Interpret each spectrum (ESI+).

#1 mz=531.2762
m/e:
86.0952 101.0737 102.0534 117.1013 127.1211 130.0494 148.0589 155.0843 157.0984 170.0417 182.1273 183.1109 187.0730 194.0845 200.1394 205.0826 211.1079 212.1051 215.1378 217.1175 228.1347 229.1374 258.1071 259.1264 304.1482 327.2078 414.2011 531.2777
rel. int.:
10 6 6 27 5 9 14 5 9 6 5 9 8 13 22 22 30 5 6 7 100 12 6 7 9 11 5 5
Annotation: By mass alone: 130.0494 C5H8NO3+, 117.1013 C5H13N2O+, 86.0952 C5H12N+. RT = 3.5 min

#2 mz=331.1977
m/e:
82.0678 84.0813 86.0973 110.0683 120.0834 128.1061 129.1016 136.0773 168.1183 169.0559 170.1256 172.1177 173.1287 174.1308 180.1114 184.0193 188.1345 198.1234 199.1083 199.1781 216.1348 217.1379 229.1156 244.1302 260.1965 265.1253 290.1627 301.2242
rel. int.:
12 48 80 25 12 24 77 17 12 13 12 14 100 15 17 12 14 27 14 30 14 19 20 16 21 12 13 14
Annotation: By mass alone: 86.0973 C5H12N+, 84.0813 C5H10N+. RT = 3.5 min

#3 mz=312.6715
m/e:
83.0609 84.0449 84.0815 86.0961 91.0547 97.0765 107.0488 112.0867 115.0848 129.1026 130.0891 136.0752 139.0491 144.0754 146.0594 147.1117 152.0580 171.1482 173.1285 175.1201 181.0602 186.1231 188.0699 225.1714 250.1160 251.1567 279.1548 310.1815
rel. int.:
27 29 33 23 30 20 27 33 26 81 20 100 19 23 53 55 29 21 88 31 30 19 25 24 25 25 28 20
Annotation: By mass alone: 97.0765 C5H9N2+, 91.0547 C7H7+, 86.0961 C5H12N+, 84.0815 C5H10N+, 84.0449 C4H6NO+, 83.0609 C4H7N2+. RT = 3.5 min

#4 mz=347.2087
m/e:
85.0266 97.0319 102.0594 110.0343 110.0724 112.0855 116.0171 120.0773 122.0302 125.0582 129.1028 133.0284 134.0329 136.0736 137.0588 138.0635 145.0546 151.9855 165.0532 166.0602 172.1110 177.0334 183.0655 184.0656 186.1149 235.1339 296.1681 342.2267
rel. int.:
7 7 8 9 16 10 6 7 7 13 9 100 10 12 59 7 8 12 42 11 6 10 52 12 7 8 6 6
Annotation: Not annotated. RT = 3.5 min

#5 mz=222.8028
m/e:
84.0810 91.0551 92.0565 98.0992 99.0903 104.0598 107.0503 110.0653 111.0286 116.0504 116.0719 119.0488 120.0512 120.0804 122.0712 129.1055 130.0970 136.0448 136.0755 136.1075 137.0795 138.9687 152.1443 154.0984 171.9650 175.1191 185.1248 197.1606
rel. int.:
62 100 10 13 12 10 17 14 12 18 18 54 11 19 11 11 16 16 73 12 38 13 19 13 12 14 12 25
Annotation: Unknown. RT = 3.4 min

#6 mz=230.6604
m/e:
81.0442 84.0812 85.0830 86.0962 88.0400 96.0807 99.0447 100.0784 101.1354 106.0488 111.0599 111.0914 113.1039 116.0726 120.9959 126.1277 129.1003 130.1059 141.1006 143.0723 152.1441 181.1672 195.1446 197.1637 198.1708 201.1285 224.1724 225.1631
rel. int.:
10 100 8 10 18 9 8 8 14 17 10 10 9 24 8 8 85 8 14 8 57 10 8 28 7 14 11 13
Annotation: No confident match or formula. RT = 3.1 min

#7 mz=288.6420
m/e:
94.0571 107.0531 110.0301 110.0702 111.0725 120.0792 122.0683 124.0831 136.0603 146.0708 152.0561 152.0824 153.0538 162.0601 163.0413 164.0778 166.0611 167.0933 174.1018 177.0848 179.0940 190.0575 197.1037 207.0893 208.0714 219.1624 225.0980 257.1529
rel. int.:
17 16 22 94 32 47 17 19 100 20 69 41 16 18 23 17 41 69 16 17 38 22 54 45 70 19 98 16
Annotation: Not annotated. RT = 3.1 min

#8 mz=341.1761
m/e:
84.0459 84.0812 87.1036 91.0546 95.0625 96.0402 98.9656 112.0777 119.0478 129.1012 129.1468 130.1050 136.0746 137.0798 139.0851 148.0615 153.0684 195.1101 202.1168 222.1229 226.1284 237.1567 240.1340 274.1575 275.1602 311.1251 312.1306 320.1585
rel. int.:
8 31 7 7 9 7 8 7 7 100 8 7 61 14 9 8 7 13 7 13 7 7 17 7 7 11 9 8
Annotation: By mass alone: 91.0546 C7H7+, 84.0812 C5H10N+. RT = 3.2 min

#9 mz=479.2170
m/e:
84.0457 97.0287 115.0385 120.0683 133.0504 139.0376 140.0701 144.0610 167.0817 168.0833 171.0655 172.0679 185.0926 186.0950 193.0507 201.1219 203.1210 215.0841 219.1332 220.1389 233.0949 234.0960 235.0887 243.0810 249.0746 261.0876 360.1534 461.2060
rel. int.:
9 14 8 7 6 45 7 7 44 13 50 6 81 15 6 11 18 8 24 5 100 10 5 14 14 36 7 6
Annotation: By mass alone: 115.0385 C5H7O3+. Tentative formulas, best first: C19H35N4O8S+, score 0.12. RT = 3.3 min

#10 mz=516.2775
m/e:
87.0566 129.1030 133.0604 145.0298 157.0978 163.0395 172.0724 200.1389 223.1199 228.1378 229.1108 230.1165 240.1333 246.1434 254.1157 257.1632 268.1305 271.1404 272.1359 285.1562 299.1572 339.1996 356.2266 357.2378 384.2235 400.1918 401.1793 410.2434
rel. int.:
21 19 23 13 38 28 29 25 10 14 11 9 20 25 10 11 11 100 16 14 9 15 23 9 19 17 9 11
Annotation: Unknown. RT = 3.0 min

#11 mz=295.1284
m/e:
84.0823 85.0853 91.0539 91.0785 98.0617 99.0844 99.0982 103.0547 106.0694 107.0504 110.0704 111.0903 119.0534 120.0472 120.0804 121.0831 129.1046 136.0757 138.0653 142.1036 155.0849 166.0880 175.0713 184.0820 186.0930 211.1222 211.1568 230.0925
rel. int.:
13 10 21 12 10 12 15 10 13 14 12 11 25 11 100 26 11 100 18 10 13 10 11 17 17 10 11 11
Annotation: Ion C14H19N2O5+, likely [M+H]+ of C14H18N2O5; structure open. RT = 3.5 min

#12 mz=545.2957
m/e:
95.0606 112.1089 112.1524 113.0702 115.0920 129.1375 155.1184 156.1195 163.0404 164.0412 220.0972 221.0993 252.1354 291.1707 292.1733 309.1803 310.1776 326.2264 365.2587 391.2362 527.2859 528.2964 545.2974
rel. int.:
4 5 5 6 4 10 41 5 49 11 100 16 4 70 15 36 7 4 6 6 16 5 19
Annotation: Precursor loses H2O to 527.2859. By mass alone: 155.1184 C8H15N2O+, 129.1375 C7H17N2+. Tentative formulas, best first: C28H41N4O7+, score 0.11. RT = 3.3 min

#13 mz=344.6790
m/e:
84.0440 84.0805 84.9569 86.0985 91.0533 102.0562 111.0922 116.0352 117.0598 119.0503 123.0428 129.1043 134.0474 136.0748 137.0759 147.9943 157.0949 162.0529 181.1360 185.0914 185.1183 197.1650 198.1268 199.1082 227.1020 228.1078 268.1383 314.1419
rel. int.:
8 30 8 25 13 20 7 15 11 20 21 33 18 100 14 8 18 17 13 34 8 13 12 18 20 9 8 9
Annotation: By mass alone: 111.0922 C6H11N2+, 84.0805 C5H10N+, 84.0440 C4H6NO+. RT = 3.2 min

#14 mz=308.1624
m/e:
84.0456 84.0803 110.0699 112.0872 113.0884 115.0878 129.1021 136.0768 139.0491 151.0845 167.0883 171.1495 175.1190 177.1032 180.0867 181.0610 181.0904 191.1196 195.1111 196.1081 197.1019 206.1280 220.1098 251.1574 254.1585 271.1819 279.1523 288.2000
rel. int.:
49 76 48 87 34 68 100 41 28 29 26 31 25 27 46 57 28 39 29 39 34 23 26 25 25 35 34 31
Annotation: By mass alone: 136.0768 C8H10NO+, 84.0803 C5H10N+, 84.0456 C4H6NO+. RT = 3.5 min

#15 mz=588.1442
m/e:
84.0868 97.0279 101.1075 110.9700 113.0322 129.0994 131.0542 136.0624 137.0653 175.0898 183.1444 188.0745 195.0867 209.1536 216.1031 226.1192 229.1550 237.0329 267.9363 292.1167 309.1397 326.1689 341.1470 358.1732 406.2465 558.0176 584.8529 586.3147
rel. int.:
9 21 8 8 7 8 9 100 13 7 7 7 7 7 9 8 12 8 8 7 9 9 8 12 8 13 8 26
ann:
- [C5H5O2+] [C5H13N2+] - - - - - - - - - - - [C13H14NO2+] - - - - - - - - - - - - -
Annotation: Best ion formula, uncertain: C20H27N7O12P+. RT = 3.4 min.
Candidates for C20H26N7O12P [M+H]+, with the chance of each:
- CC1(O)C(OP(=O)(O)OCC2OC(n3cnc4c(N)ncnc43)C(O)C2O)C(CO)OC1n1ccc(=O)[nH]c1=O 11%
- Nc1ncnc2c1ncn2C1OC(CO)C(OP(=O)(O)COCC2OC(n3ccc(=O)[nH]c3=O)C(O)C2O)C1O 9%
- CC1(OP(=O)(O)OCC2OC(n3cnc4c(N)ncnc43)C(O)C2O)C(CO)OC(n2ccc(=O)[nH]c2=O)C1O 8%
- Nc1ncnc2c1ncn2C1OC(CO)C(O)C1OCP(=O)(O)OCC1OC(n2ccc(=O)[nH]c2=O)C(O)C1O 6%
- other 66%

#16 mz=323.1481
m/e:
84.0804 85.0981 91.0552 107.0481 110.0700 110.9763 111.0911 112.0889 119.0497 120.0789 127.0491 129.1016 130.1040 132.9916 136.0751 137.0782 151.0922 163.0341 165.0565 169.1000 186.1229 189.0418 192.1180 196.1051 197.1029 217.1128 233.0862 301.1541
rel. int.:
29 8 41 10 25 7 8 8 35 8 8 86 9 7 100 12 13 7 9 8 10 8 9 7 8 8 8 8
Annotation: By mass alone: 91.0552 C7H7+, 84.0804 C5H10N+. RT = 3.4 min

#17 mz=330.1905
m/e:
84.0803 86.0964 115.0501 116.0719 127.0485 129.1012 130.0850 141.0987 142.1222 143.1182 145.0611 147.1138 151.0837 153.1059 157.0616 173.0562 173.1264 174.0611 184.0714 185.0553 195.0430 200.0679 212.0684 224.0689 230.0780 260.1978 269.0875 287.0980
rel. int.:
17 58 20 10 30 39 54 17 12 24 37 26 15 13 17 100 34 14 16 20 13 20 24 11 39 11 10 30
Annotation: By mass alone: 86.0964 C5H12N+, 84.0803 C5H10N+. RT = 3.4 min

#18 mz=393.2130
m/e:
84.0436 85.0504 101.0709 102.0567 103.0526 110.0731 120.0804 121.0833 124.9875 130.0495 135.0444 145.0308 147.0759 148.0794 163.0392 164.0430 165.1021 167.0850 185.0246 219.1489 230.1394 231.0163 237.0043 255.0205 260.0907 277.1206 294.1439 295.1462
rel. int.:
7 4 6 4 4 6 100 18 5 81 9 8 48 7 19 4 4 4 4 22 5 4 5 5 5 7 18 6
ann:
[C4H6NO+] - [C4H9N2O+] - - - - - - [C5H8NO3+] [C8H7O2+] - [C5H11N2O3+] - [C9H7O3+] - [C9H13N2O+] [C13H11+] - [C13H19N2O+] [C11H20NO4+] - - - [C14H14NO4+] - [C14H20N3O4+ loss of C5H9NO] -
Annotation: Tentatively Val-Phe-Gln, CC(C)C(N)C(=O)NC(Cc1ccccc1)C(=O)NC(CCC(N)=O)C(=O)O or a related isomer (C19H28N4O5, [M+H]+). Class: Polypeptides. RT = 3.0 min.
Candidates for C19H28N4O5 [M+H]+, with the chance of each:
- Val-Phe-Gln, CC(C)C(N)C(=O)NC(Cc1ccccc1)C(=O)NC(CCC(N)=O)C(=O)O 38%
- Phe-Val-Gln, CC(C)C(NC(=O)C(N)Cc1ccccc1)C(=O)NC(CCC(N)=O)C(=O)O 10%
- other 52%

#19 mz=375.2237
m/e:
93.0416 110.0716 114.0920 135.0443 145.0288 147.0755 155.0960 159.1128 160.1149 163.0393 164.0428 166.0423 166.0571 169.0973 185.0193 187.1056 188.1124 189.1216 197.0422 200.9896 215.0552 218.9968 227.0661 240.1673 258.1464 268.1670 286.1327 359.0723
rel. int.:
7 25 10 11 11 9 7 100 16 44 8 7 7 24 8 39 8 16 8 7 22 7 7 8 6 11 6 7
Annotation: By mass alone: 147.0755 C5H11N2O3+, 114.0920 C6H12NO+. RT = 3.0 min

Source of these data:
Organism or sample type: Solanum tuberosum
MS platform: maXis Impact
Preparation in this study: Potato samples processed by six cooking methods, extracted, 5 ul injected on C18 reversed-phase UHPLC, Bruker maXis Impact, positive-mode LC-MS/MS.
Sample metadata: flesh color: White; method: C18 reversed-phase, positive polarity, maXis Impact; strain: Atlantic; treatment: Baked; material: potato tuber
Title: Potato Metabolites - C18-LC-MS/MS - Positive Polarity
